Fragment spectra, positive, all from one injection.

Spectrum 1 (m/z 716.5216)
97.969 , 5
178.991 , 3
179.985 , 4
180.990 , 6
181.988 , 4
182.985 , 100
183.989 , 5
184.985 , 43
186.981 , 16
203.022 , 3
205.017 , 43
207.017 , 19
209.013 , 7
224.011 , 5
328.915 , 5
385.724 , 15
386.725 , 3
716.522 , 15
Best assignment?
Likely formula C39H74NO8P ([M+H]+, ion C39H75NO8P+). Likely class: Glycerophospholipids. This scan alone may not settle the call.

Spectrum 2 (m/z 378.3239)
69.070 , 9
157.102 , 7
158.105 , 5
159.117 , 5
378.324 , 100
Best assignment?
Composition C28H41+; not identified further. What was isolated is the M+1 isotope of that ion.

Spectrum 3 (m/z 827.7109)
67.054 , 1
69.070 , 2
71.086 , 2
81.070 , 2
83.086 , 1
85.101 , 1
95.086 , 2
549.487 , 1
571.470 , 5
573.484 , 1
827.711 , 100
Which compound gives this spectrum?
Likely formula C51H96O6 ([M+Na]+, ion C51H96NaO6+). Likely class: Glycerolipids.

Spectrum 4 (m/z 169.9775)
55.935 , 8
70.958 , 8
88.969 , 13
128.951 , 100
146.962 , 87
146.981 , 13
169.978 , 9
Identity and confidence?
Reads as inorganic or metal-containing ion.

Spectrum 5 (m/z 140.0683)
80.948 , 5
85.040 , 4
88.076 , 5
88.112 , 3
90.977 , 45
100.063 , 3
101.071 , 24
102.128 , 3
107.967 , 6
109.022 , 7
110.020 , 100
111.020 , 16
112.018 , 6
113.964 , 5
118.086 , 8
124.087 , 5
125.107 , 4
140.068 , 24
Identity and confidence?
Formula: undetermined. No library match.

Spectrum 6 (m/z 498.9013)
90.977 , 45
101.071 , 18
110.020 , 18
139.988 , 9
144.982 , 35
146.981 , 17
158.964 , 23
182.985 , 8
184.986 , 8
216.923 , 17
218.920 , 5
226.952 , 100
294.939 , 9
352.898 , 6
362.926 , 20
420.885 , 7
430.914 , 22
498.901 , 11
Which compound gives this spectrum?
Reads as inorganic or metal-containing ion.

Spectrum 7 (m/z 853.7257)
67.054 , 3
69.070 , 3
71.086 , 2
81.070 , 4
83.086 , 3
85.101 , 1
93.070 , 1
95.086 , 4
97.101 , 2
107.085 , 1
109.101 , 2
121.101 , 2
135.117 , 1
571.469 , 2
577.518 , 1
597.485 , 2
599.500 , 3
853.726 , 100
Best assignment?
Tentative composition C53H98NaO6+.

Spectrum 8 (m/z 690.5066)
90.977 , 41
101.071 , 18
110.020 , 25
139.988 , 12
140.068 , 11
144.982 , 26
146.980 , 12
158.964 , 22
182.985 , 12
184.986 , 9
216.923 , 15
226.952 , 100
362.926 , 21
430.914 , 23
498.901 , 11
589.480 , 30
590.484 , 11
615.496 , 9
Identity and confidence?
Reads as inorganic or metal-containing ion.

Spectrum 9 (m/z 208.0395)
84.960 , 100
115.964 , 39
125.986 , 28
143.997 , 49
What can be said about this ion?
Reads as inorganic or metal-containing ion.

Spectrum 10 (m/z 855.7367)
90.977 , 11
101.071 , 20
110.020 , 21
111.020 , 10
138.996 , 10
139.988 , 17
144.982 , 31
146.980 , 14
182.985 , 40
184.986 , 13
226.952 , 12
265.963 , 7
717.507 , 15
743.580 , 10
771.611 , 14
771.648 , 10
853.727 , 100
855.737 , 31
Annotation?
Formula: undetermined. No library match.
